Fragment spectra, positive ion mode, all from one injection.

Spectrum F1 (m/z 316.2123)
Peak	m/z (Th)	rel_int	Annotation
1	85.0655	0.08	C5H9O+
2	99.0440	0.11	C5H7O2+
3	102.0906	0.10	C5H12NO+
4	115.0394	0.13	C5H7O3+
5	144.0655	0.06	C6H10NO3+ (C10H20O2 lost)
6	159.0650	0.26	C7H11O4+ (C9H19NO lost)
7	176.0935	0.23
8	216.1230	1.00	C10H18NO4+ (C6H12O lost)
9	217.1268	0.06
10	316.2130	0.30	C16H30NO5+ precursor
-> Tentatively COC(=O)CCC(=O)OCCN1C(C)(C)CC(O)CC1(C)C (C16H29NO5, [M+H]+). Eluted at 3.0 min.
Candidates for C16H29NO5 [M+H]+, with the chance of each: COC(=O)CCC(=O)OCCN1C(C)(C)CC(O)CC1(C)C (65%); C=C(CC(=O)OC)OOCCN1C(C)(C)CC(O)CC1(C)C (6%); COC(=O)CCC(=O)OCCN1C(C)(C)CCC(O)C1(C)C (3%); none of these (26%)

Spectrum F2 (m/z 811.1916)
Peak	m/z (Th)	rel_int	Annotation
1	325.0331	0.02	C15H10NaO7+
2	487.0850	0.25	C21H20NaO12+
3	488.0887	0.04
4	649.1381	0.51	C27H30NaO17+ (C6H10O5 lost)
5	650.1417	0.13
6	651.1403	0.04
7	811.1901	1.00	C33H40NaO22+ precursor
-> C33H40NaO22+; most likely C33H40O22 as [M+Na]+. No structure assigned. Likely class: Flavonoids. Eluted at 3.2 min.
Candidates for C33H40O22 [M+Na]+, with the chance of each: O=c1c(OC2OC(CO)C(O)C(O)C2O)c(-c2ccc(O)c(O)c2)oc2cc(OC3OC(COC4OC(CO)C(O)C(O)C4O)C(O)C(O)C3O)cc(O)c12 (6%); O=c1cc2oc(-c3cc(O)c(O)c(OC4OC(CO)C(O)C(O)C4O)c3)c(OC3OC(CO)C(O)C(O)C3O)cc-2c(OC2OC(CO)C(O)C(O)C2O)c1 (5%); none of these (89%)

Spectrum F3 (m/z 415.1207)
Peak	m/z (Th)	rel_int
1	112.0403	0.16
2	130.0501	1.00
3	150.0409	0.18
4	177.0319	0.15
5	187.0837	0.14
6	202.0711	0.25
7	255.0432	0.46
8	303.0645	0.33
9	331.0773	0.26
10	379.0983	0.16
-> Fragments with one fitting formula: 130.0501 C5H8NO3+. Eluted at 3.3 min.

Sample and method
Source given for the study: food metagenome
MS platform: maXis
Preparation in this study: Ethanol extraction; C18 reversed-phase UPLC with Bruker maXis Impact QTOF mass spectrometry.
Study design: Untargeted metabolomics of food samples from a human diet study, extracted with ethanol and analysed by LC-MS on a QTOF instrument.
Method: C18 RP-UPLC, Bruker maXis Impact QTOF
Material: food
Extract: ethanol
Data set: ONR - Human Diet - QTOF
